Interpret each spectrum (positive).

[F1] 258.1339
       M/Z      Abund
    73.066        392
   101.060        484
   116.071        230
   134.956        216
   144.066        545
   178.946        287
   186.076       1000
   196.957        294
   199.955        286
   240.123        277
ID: Best ion formula, uncertain: C12H20NO5+. The call may need more than this one scan. It comes off at 124 s.

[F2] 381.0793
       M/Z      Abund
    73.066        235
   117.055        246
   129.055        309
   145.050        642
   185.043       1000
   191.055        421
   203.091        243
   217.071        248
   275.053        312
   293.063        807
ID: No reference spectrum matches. No confident formula. Small ions: 117.055 C5H9O3+, 73.066 C4H9O+. It comes off at 124 s.

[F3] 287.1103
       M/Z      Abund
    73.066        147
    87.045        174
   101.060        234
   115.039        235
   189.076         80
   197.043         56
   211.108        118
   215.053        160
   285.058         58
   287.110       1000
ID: Likely formula C11H20O7 ([M+Na]+, ion C11H20NaO7+). Another ion of the same compound would help confirm this. It comes off at 124 s.

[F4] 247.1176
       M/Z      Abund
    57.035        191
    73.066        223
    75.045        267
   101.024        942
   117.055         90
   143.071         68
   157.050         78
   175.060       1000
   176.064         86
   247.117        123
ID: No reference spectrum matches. No confident formula. Small ions: 101.024 C4H5O3+, 75.045 C3H7O2+, 73.066 C4H9O+. It comes off at 123 s.

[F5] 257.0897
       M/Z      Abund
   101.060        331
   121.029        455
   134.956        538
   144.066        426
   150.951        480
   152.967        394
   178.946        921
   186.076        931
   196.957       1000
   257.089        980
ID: The ion is C12H14N2NaO3+. Another ion of the same compound would help confirm this. It comes off at 122 s.

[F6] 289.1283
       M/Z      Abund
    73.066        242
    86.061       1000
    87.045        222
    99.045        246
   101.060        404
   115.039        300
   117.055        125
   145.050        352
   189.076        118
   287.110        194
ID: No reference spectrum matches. No confident formula. Small ions: 115.039 C5H7O3+, 101.060 C5H9O2+, 86.061 C4H8NO+. It comes off at 123 s.

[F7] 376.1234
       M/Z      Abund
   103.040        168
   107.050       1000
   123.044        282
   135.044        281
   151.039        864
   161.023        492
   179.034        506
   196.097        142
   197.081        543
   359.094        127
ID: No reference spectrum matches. Tentative formulas, best first: C15H22NO10+ (score 0.88, explains 86%). If right, neutral C15H18O10, [M+NH4]+. Small ions: 103.040 C4H7O3+. It comes off at 123 s.

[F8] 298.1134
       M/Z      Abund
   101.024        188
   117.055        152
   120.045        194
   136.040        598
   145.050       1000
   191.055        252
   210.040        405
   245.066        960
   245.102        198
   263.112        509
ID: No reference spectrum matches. No confident formula. Small ions: 117.055 C5H9O3+, 101.024 C4H5O3+. It comes off at 122 s.

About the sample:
Organism: Fusarium fujikuroi
Instrument: Q Exactive
Treatment: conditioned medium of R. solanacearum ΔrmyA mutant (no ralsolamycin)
Material: culture extract
Medium: high-nitrogen ICI medium (60 mM NH4NO3)
Title: Fusarium
Tags: Co-Culture 10% ICI 100% ICI
MassIVE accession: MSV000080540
